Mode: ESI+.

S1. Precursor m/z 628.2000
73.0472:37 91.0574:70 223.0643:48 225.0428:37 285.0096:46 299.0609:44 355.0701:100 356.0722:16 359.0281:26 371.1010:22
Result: Likely siloxane background ion. Eluted at 8.8 min.

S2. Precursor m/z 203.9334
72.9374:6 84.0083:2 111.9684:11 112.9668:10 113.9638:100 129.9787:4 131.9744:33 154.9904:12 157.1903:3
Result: Likely inorganic or metal-containing ion. Eluted at 9.0 min.

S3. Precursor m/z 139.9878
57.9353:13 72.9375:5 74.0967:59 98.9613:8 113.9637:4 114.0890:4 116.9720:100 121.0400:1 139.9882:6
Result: Likely inorganic or metal-containing ion. This scan alone may not settle the call. Eluted at 8.9 min.

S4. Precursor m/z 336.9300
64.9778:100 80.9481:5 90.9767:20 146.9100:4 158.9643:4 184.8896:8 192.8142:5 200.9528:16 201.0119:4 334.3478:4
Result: Likely inorganic or metal-containing ion. Eluted at 8.9 min.

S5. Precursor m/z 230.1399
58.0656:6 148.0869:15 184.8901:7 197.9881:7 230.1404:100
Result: Likely formula C12H15N5 ([M+H]+, ion C12H16N5+). Eluted at 8.9 min.
Annotated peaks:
- 58.0656 C3H8N+
- 148.0869 C8H10N3+
- 230.1404 C12H16N5+ (precursor)

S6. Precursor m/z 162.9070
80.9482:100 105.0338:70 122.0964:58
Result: Likely inorganic or metal-containing ion. This scan alone may not settle the call. Eluted at 8.8 min.

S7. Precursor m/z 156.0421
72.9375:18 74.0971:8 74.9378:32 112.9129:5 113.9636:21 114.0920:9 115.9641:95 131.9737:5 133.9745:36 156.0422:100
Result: Likely inorganic or metal-containing ion. Eluted at 9.1 min.

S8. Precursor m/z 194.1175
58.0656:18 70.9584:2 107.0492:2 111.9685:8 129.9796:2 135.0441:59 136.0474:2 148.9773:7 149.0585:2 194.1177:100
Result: Likely formula C11H15NO2 ([M+H]+, ion C11H16NO2+). This scan alone may not settle the call. Eluted at 9.1 min.
Structure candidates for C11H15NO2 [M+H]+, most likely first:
- Butyl 4-aminobenzoate, CCCCOC(=O)c1ccc(N)cc1 (0.29)
- pentyl pyridine-4-carboxylate, CCCCCOC(=O)c1ccncc1 (0.04)
- none of these (0.67)
Annotated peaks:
- 58.0656 C3H8N+
- 135.0441 C8H7O2+
- 194.1177 C11H16NO2+ (precursor)

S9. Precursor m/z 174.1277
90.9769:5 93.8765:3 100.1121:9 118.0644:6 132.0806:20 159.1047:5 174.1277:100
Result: [M+H]+ of C12H15N; a weak lead is 2,2,4-Trimethyl-1,2-dihydroquinoline, CC1=CC(C)(C)Nc2ccccc21 or something close to it. Eluted at 8.8 min.
Structure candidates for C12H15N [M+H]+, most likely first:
- 2,2,4-Trimethyl-1,2-dihydroquinoline, CC1=CC(C)(C)Nc2ccccc21 (0.38)
- none of these (0.62)
Annotated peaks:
- 118.0644 C8H8N+
- 132.0806 C9H10N+
- 159.1047 C11H13N+•
- 174.1277 C12H16N+ (precursor)

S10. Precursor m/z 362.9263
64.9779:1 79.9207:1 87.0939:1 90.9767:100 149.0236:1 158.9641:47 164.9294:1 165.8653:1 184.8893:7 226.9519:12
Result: Likely inorganic or metal-containing ion. Eluted at 8.9 min.

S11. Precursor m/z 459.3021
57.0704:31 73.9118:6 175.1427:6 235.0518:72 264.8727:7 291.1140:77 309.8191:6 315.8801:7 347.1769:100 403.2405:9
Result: Likely formula C28H43O3P ([M+H]+, ion C28H44O3P+). Class: Benzene and substituted derivatives. Eluted at 9.1 min.
Structure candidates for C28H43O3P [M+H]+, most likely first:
- bis(2,4-ditert-butylphenyl) hydrogen phosphite, CC(C)(C)c1ccc(OP(O)Oc2ccc(C(C)(C)C)cc2C(C)(C)C)c(C(C)(C)C)c1 (0.49)
- bis(3,5-ditert-butylphenyl) hydrogen phosphite, CC(C)(C)c1cc(OP(O)Oc2cc(C(C)(C)C)cc(C(C)(C)C)c2)cc(C(C)(C)C)c1 (0.03)
- bis(3,4-ditert-butylphenyl) hydrogen phosphite, CC(C)(C)c1ccc(OP(O)Oc2ccc(C(C)(C)C)c(C(C)(C)C)c2)cc1C(C)(C)C (0.03)
- none of these (0.45)
Annotated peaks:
- 57.0704 C4H9+
- 235.0518 C12H12O3P+
- 291.1140 C16H20O3P+
- 347.1769 C20H28O3P+
- 403.2405 C24H36O3P+

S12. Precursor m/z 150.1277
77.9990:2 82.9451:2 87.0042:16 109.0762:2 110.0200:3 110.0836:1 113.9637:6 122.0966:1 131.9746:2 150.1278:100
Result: Ion formula probably C10H16N+. Eluted at 8.9 min.

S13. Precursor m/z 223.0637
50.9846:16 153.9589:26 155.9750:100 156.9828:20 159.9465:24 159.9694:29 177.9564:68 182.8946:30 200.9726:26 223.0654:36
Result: Likely inorganic or metal-containing ion. Eluted at 8.9 min.

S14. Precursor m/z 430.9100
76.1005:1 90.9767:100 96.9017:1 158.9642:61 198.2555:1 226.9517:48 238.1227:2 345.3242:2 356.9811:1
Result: Likely inorganic or metal-containing ion. Eluted at 9.1 min.

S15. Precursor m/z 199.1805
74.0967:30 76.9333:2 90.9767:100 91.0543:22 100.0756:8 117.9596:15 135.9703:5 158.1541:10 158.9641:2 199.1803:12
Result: Ion formula probably C11H23N2O+. Some main peaks are unassigned, so the spectrum may be mixed. Eluted at 9.0 min.

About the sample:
Instrument: Q Exactive
Study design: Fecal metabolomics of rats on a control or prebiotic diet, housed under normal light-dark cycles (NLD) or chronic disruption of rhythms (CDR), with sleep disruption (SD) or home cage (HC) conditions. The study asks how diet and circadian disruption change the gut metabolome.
Run type: blank
Project: ONR Primary - Rat - fecal
